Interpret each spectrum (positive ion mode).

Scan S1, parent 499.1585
- STRONG: 499.1590 [C24H28NaO10+ precursor]
- WEAK: 455.1699 [C23H28NaO8+ (CO2 lost)] / 413.1595 [C21H26NaO7+ (C3H2O3 lost)] / 456.1733 / 312.8054 / 71.0865 [C5H11+] / 69.0343 [C4H5O+] / 78.9563
Call: Tentative composition C24H28NaO10+. tR 1009 s.

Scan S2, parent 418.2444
- STRONG: 401.2173 / 89.0604 [C4H9O2+]
- MEDIUM: 133.0863 [C6H13O3+] / 402.2221 / 195.1390 [C12H19O2+] / 149.0237 [C8H5O3+]
- WEAK: 106.0505 / 71.0863 [C5H11+] / 205.1227 [C13H17O2+] / 137.0964 [C9H13O+] / 400.2487 / 177.1278 [C12H17O+] / 177.0550 [C10H9O3+] / 60.0452 / 87.0450 [C4H7O2+] / 113.0608 [C6H9O2+] / 95.0863 [C7H11+] / 267.1592
Call: Tentative composition C20H36NO8+. tR 1000 s.

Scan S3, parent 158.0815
- STRONG: 158.0817 [C7H12NO3+ precursor]
- MEDIUM: 112.0763 [C6H10NO+ (CH2O2 lost)] / 72.0452 [C3H6NO+ (C4H6O2 lost)] / 131.0862 / 140.0710 [C7H10NO2+ (H2O lost)] / 84.0816 [C5H10N+ (C2H2O3 lost)] / 98.0609 [C5H8NO+ (C2H4O2 lost)] / 70.0661 [C4H8N+ (C3H4O3 lost)] / 95.0499 [C6H7O+ (CH5NO2 lost)] / 117.0702 / 102.0921 [C5H12NO+ (C2O2 lost)] / 116.0709 [C5H10NO2+ (C2H2O lost)] / 114.0554 [C5H8NO2+ (C2H4O lost)] / 100.0763 [C5H10NO+ (C2H2O2 lost)] / 91.0548 / 55.9352 / 95.0859
- WEAK: 96.0448 [C5H6NO+ (C2H6O2 lost)]
Call: Ion C7H12NO3+, likely [M+H]+ of C7H11NO3; structure open. tR 1007 s.

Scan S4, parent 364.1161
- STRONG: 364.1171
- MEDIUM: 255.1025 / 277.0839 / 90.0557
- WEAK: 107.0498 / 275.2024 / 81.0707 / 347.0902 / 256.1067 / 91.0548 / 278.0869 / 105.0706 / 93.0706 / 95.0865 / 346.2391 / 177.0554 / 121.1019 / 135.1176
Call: Losses from the precursor: NH3 to 347.0902. Ranked ion formulas (unconfirmed): C19H17F3NO3+, score 0.86. If C19H17F3NO3+: main product ions: 347.0902 C19H14F3O3+, 277.0839 C19H11F2+, 255.1025 C16H15O3+, 177.0554 C10H9O3+, 135.1176 C10H15+, 121.1019 C9H13+, 107.0498 C7H7O+, 105.0706 C8H9+, 95.0865 C7H11+, 91.0548 C7H7+, 90.0557 C3H8NO2+, 81.0707 C6H9+. tR 1001 s.

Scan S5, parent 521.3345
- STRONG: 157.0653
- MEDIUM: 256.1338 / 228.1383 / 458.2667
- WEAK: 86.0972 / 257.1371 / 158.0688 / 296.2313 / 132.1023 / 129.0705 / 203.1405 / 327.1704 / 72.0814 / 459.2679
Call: Low-mass fragments fit 157.0653 C11H9O+, 86.0972 C5H12N+. tR 1006 s.

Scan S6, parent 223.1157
- STRONG: 163.0580 [C10H11S+ (C3H8O lost)] / 93.0706 [C7H9+ (C6H10OS lost)] / 223.1158 [C13H19OS+ precursor] / 165.0552 / 177.0739 [C11H13S+ (C2H6O lost)]
- MEDIUM: 172.1251 [C13H16+•] / 121.0654 [C8H9O+ (C5H10S lost)] / 79.0550 [C6H7+ (C7H12OS lost)] / 176.0661 [C11H12S+•] / 58.0661 / 151.0581 [C9H11S+ (C4H8O lost)] / 157.1017 [C12H13+ (CH6OS lost)] / 91.0551 [C7H7+ (C6H12OS lost)] / 205.1052 [C13H17S+ (H2O lost)] / 81.0343 [C5H5O+ (C8H14S lost)] / 164.0602 / 206.0826 / 173.1285
Call: Ion C13H19OS+, likely [M+H]+ of C13H18OS; structure open. tR 1009 s.

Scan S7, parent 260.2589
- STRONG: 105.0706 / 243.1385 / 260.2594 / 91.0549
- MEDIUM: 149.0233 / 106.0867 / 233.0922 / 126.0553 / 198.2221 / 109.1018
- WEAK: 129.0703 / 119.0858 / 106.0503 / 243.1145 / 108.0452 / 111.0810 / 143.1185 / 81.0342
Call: Ion C15H34NO2+, likely [M+H]+ of C15H33NO2; structure open. tR 1006 s.

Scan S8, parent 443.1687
- STRONG: 443.1689 [C22H28NaO8+ precursor]
- MEDIUM: 216.0763 [C11H13NaO3+•]
- WEAK: 217.0800 / 414.2244 / 201.0532 [C10H10NaO3+] / 73.0292 [C3H5O2+] / 97.0287 / 106.0504 / 89.0604 / 127.0392 / 130.0506 / 176.0441 / 244.8482
Call: [M+Na]+ of C22H28O8; a weak lead is C=CCc1cc(OC)c(OC(CO)C(O)c2cc(OC)c(O)c(OC)c2)c(OC)c1 or something close to it. tR 1006 s.
Ranked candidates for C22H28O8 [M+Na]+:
- C=CCc1cc(OC)c(OC(CO)C(O)c2cc(OC)c(O)c(OC)c2)c(OC)c1: 25%
- not listed: 75%

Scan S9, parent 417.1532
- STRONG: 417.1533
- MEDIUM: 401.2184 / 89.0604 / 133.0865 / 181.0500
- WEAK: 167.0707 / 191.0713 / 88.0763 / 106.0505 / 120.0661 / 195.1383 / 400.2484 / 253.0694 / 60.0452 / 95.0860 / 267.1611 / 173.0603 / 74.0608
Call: Low-mass fragments fit 133.0865 C6H13O3+, 120.0661 C4H10NO3+, 106.0505 C3H8NO3+, 95.0860 C7H11+, 89.0604 C4H9O2+, 88.0763 C4H10NO+, 74.0608 C3H8NO+, 60.0452 C2H6NO+. Commonly read as 133.0865 (polyethylene glycol unit), 89.0604 (polyethylene glycol unit), though other structures fit. tR 1005 s.

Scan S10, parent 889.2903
- STRONG: 889.2914 [C44H50NaO18+ precursor]
- MEDIUM: 203.0319 [C9H8NaO4+] / 440.1446 / 219.0636 [C10H12NaO4+]
- WEAK: 664.2130 / 439.1385 [C22H24NaO8+] / 204.0393 / 438.1301 [C22H23NaO8+•] / 665.2137 / 231.0647 [C11H12NaO4+] / 176.0455 [C8H9NaO3+•] / 441.1509 [C31H21O3+] / 410.1349 [C21H23NaO7+•] / 409.1293 [C23H21O7+] / 425.1216 / 421.1288 [C22H22NaO7+] / 649.1934 / 217.0486 [C10H10NaO4+]
Call: Ion C44H50NaO18+, likely [M+Na]+ of C44H50O18; structure open. Class: Furanoid lignans. tR 1001 s.
Ranked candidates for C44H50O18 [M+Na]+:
- COc1cc(C(=O)C(CO)Oc2c(OC)cc(C3OCC4C(c5cc(OC)c(OC(CO)C(=O)c6cc(OC)c(O)c(OC)c6)c(OC)c5)OCC34)cc2OC)cc(OC)c1O (in silico): 20%
- not listed: 80%

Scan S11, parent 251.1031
- STRONG: 251.1037 [C12H15N2O4+ precursor] / 98.9849
- MEDIUM: 173.0717 [C10H9N2O+ (C2H6O3 lost)] / 215.0824 [C12H11N2O2+ (2 H2O lost)] / 233.0929 [C12H13N2O3+ (H2O lost)] / 187.0871 [C11H11N2O+ (CH2O2 + H2O lost)] / 59.0500 [C3H7O+ (C9H8N2O3 lost)] / 95.0863 [C7H11+ (C5H4N2O4 lost)] / 81.0342 [C5H5O+ (C7H10N2O3 lost)] / 81.0706 [C6H9+ (C6H6N2O4 lost)] / 224.0926 [C11H14NO4+ (HCN lost)] / 109.1017 [C8H13+ (C4H2N2O4 lost)] / 206.0821 [C11H12NO3+ (CH3NO lost)] / 234.0764 [C12H12NO4+ (NH3 lost)] / 191.0820 [C10H11N2O2+ (C2H4O2 lost)] / 161.0712 [C9H9N2O+ (C3H6O3 lost)] / 93.0704 [C7H9+ (C5H6N2O4 lost)] / 67.0550 [C5H7+ (C7H8N2O4 lost)]
Call: Tentative composition C12H15N2O4+. tR 1012 s.
Ranked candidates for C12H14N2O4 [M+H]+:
- 2-(furan-2-yl)-5-(2S,3S,4-trihydroxybutyl)pyrazine, OCC(O)C(O)Cc1cnc(-c2ccco2)cn1: 10%
- 2-(furan-2-yl)-6-(2S,3S,4-trihydroxybutyl)pyrazine, OCC(O)C(O)Cc1cncc(-c2ccco2)n1: 10%
- not listed: 80%

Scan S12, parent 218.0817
- STRONG: 190.0504 [C10H8NO3+ (C2H4 lost)] / 218.0816 [C12H12NO3+ precursor]
- MEDIUM: 191.0544 / 203.1436 / 81.0708 [C6H9+ (C6H3NO3 lost)] / 176.0710 [C10H10NO2+ (C2H2O lost)] / 200.1290 / 95.0498 [C6H7O+ (C6H5NO2 lost)] / 200.0713 [C12H10NO2+ (H2O lost)] / 121.1015 / 93.0703 [C7H9+ (C5H3NO3 lost)] / 144.0445 [C9H6NO+ (C3H6O2 lost)] / 172.0398 [C10H6NO2+ (C2H6O lost)] / 109.1019
- WEAK: 172.0758 [C11H10NO+ (CH2O2 lost)] / 119.0858 [C9H11+ (C3HNO3 lost)] / 201.1642 / 86.0971
Call: Ion C12H12NO3+, likely [M+H]+ of C12H11NO3; structure open. tR 1006 s.

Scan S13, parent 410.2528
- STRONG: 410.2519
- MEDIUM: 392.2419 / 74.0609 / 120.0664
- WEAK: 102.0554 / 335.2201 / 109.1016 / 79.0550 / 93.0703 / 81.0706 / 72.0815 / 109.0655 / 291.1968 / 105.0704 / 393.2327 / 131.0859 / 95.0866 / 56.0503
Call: Ranked ion formulas (unconfirmed): C20H37NNaO6+, score 0.50. The first would be C20H37NO6 as [M+Na]+. If C20H37NNaO6+: fragment formulas: 392.2419 C20H35NNaO5+, 335.2201 C18H32NaO4+, 291.1968 C18H27O3+, 131.0859 C10H11+, 120.0664 C4H10NO3+, 109.1016 C8H13+, 109.0655 C7H9O+, 105.0704 C8H9+, 102.0554 C4H8NO2+, 95.0866 C7H11+, 93.0703 C7H9+, 81.0706 C6H9+, 79.0550 C6H7+, 74.0609 C3H8NO+, 72.0815 C4H10N+, 56.0503 C3H6N+. tR 1011 s.

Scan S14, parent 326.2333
- STRONG: 308.2231 [C18H30NO3+ (H2O lost)] / 98.9849 / 290.2125 [C18H28NO2+ (2 H2O lost)]
- MEDIUM: 166.1231 [C10H16NO+ (C8H16O3 lost)] / 309.2296 / 174.9927 / 262.2177 [C17H28NO+ (CH2O2 + H2O lost)] / 251.0009
- WEAK: 291.2166 / 180.1024 [C10H14NO2+ (C8H18O2 lost)] / 67.0551 [C5H7+] / 81.0708 [C6H9+] / 109.1020 [C8H13+] / 93.0709 [C7H9+] / 95.0863 [C7H11+] / 291.1933 / 114.1282 [C7H16N+] / 326.2348 [C18H32NO4+ precursor]
Call: Ion C18H32NO4+, likely [M+H]+ of C18H31NO4; structure open. tR 1001 s.
Ranked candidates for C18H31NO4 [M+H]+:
- 8-[3-(7-carboxyheptyl)-1H-azirin-2-yl]octanoic acid, O=C(O)CCCCCCCC1=C(CCCCCCCC(=O)O)N1: 9%
- 10-Nitrolinoleic acid, CCCCCC=CCC(=CCCCCCCCC(=O)O)[N+](=O)[O-]: 4%
- not listed: 87%

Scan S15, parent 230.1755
- STRONG: 130.1233 [C7H16NO+ (C5H8O2 lost)]
- MEDIUM: 98.0609 [C5H8NO+ (C7H16O2 lost)] / 213.0660 / 86.0608 [C4H8NO+ (C8H16O2 lost)]
- WEAK: 212.0920 / 194.0816 / 131.1265 / 69.0342 [C4H5O+ (C8H19NO2 lost)] / 112.1125 [C7H14N+ (C5H10O3 lost)] / 95.0860 [C7H11+ (C5H13NO3 lost)] / 185.0717 / 174.1137 [C8H16NO3+ (C4H8 lost)] / 166.0862 / 128.0713 / 81.0342 / 212.1295 / 156.1019 / 97.0291
Call: [M+H]+ of C12H23NO3, probably Icaridin, CCC(C)OC(=O)N1CCCCC1CCO. Class: Piperidines. tR 1000 s.
Ranked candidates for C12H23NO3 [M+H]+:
- Icaridin, CCC(C)OC(=O)N1CCCCC1CCO: 82%
- not listed: 18%

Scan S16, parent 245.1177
- STRONG: 121.0654 [C8H9O+ (C7H8O2 lost)] / 245.1177 [C15H17O3+ precursor] / 151.0759 [C9H11O2+ (C6H6O lost)]
- MEDIUM: 137.0602 [C8H9O2+ (C7H8O lost)] / 144.0813 / 93.0707 [C7H9+ (C8H8O3 lost)] / 107.0498 [C7H7O+ (C8H10O2 lost)] / 91.0550 [C7H7+ (C8H10O3 lost)] / 103.0549 [C8H7+ (C7H10O3 lost)] / 122.0688
- WEAK: 152.0793 / 123.0809 [C8H11O+ (C7H6O2 lost)] / 138.0632 / 136.0524 / 145.0846 / 95.0500
Call: [M+H]+ of C15H16O3; probably Batatasin IV, COc1cc(O)cc(CCc2ccccc2O)c1 or a near isomer. Class: Stilbenes. tR 1000 s.
Ranked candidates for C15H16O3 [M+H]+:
- Batatasin IV, COc1cc(O)cc(CCc2ccccc2O)c1: 40%
- COc1cc(O)cc(CCc2ccc(O)cc2)c1: 23%
- batatasin III, COc1cc(O)cc(CCc2cccc(O)c2)c1: 9%
- not listed: 28%

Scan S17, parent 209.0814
- STRONG: 149.0602 [C9H9O2+ (C2H4O2 lost)] / 192.0659 / 84.9605 / 121.0654 [C8H9O+ (C3H4O3 lost)] / 192.1022 / 106.0421 [C7H6O+•]
- MEDIUM: 93.0706 [C7H9+ (C4H4O4 lost)] / 177.0554 [C10H9O3+ (CH4O lost)] / 164.0714 / 96.0451 / 102.9706 / 91.0549 [C7H7+ (C4H6O4 lost)] / 107.0860 [C8H11+ (C3H2O4 lost)] / 81.0340 [C5H5O+ (C6H8O3 lost)] / 95.0863 [C7H11+ (C4H2O4 lost)] / 191.0826 / 150.0551 / 109.1019 [C8H13+ (C3O4 lost)]
Call: Tentative composition C11H13O4+. tR 1003 s.
Ranked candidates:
- Genipin, COC(=O)C1=COC(O)C2C(CO)=CCC12 as [M+H-H2O]+: 23%
- COC(=O)C1=COC(=O)C2C(C)=CCC12 as [M+H]+: 5%
- COC(=O)c1oc2c(c1C)C(=O)CCC2 as [M+H]+: 4%
- not listed: 68%

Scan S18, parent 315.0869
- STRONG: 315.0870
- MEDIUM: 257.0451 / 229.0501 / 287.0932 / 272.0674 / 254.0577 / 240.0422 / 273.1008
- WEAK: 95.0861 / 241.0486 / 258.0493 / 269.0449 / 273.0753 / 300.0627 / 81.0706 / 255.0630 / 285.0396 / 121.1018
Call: Ion C17H15O6+, likely [M+H]+ of C17H14O6; structure open. tR 1005 s.

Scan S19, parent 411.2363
- STRONG: 411.2370 [C20H36NaO7+ precursor]
- MEDIUM: 69.0343 [C4H5O+] / 213.0761 [C10H13O5+ (C10H23NaO2 lost)] / 231.0866 [C10H15O6+ (C10H21NaO lost)] / 87.0447 [C4H7O2+] / 72.0815 / 394.2587 / 102.0555 / 351.2137
- WEAK: 74.0609 / 127.0394 [C6H7O3+] / 120.0658 / 81.0341 [C5H5O+] / 109.0289 [C6H5O2+] / 97.0291 [C5H5O2+] / 67.0550 [C5H7+] / 376.2487 / 107.0863 [C8H11+]
Call: Ion C20H36NaO7+, likely [M+Na]+ of C20H36O7; structure open. A better scan would help confirm this. tR 1007 s.

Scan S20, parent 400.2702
- STRONG: 106.0505 [C3H8NO3+] / 60.0453 [C2H6NO+]
- MEDIUM: 364.2497 [C21H34NO4+ (2 H2O lost)] / 382.2591 / 271.0430 / 81.0707 [C6H9+] / 95.0863 [C7H11+] / 133.0864 / 88.0401 [C3H6NO2+] / 89.0606 / 93.0705 [C7H9+] / 67.0551 [C5H7+] / 107.0865 [C8H11+] / 119.0859 [C9H11+] / 73.0292 [C3H5O2+] / 277.2172 [C18H29O2+ (C3H9NO4 lost)] / 400.2691 [C21H38NO6+ precursor] / 90.0558 [C3H8NO2+]
Call: Ion C21H38NO6+, likely [M+H]+ of C21H37NO6; structure open. tR 1004 s.

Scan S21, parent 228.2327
- STRONG: 228.2329 [C14H30NO+ precursor]
- MEDIUM: 88.0765 [C4H10NO+ (C10H20 lost)]
- WEAK: 70.0659 [C4H8N+ (C10H22O lost)] / 151.0867 / 57.0708 [C4H9+ (C10H21NO lost)] / 193.0980 / 105.0705 / 211.1086 / 81.0342 / 212.0661 / 100.1127 [C6H14N+ (C8H16O lost)] / 109.1017 [C8H13+ (C6H17NO lost)] / 83.0863 [C6H11+ (C8H19NO lost)] / 101.1160 / 139.0871 / 71.0862 [C5H11+ (C9H19NO lost)] / 102.0920 [C5H12NO+ (C9H18 lost)] / 81.0706 [C6H9+ (C8H21NO lost)]
Call: Ion C14H30NO+, likely [M+H]+ of C14H29NO; structure open. tR 1013 s.

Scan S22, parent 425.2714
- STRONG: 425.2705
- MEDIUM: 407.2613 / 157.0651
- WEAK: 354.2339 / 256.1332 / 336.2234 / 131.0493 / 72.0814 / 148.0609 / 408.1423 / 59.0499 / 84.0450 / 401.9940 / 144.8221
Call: Losses from the precursor: H2O to 407.2613. Low-mass fragments fit 148.0609 C5H10NO4+, 84.0450 C4H6NO+, 72.0814 C4H10N+, 59.0499 C3H7O+. tR 1008 s.

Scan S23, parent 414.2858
- STRONG: 120.0660 [C4H10NO3+] / 74.0609 [C3H8NO+] / 396.2768 [C22H38NO5+ (H2O lost)]
- MEDIUM: 102.0557 [C4H8NO2+] / 414.2909 [C22H40NO6+ precursor] / 88.0765 [C4H10NO+] / 378.2640 / 130.0657 [C9H8N+] / 95.0861 [C7H11+] / 397.2780 / 56.0503 [C3H6N+] / 81.0705 [C6H9+] / 93.0705 [C7H9+]
- WEAK: 121.1018 [C9H13+] / 107.0860 [C8H11+] / 91.0547 [C7H7+] / 277.2174 [C18H29O2+ (C4H11NO4 lost)] / 67.0551 [C5H7+]
Call: Ion C22H40NO6+, likely [M+H]+ of C22H39NO6; structure open. tR 1002 s.

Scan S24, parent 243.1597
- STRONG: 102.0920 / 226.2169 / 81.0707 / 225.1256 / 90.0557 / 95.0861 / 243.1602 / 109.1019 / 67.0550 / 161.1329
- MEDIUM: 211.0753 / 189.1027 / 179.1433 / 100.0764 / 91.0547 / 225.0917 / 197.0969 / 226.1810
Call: Tentative composition C13H23O4+. Possibly formed in the source. tR 999 s.

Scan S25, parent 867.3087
- STRONG: 181.0501 [C9H9O4+] / 641.2253 [C33H37O13+]
- MEDIUM: 167.0708 [C9H11O3+] / 642.2291 / 225.0757 / 173.0605 [C11H9O2+] / 191.0710 [C11H11O3+]
- WEAK: 137.0601 [C8H9O2+] / 165.0552 [C9H9O3+] / 145.0652 [C10H9O+] / 205.0861 [C12H13O3+] / 207.0652 / 385.1283 / 182.0537 / 417.1537 / 203.0706 / 233.0805 / 107.0495
Call: Ion C44H51O18+, likely [M+H]+ of C44H50O18; structure open. tR 1002 s.
Ranked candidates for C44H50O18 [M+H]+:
- COc1cc(C(=O)C(CO)Oc2c(OC)cc(C3OCC4C(c5cc(OC)c(OC(CO)C(=O)c6cc(OC)c(O)c(OC)c6)c(OC)c5)OCC34)cc2OC)cc(OC)c1O (in silico): 13%
- not listed: 87%

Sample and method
Source: Cyrtopodium glutiniferum
Instrument: Q Exactive Plus
Preparation in this study: Orchid extracts analysed on a Q Exactive Plus mass spectrometer.
Study: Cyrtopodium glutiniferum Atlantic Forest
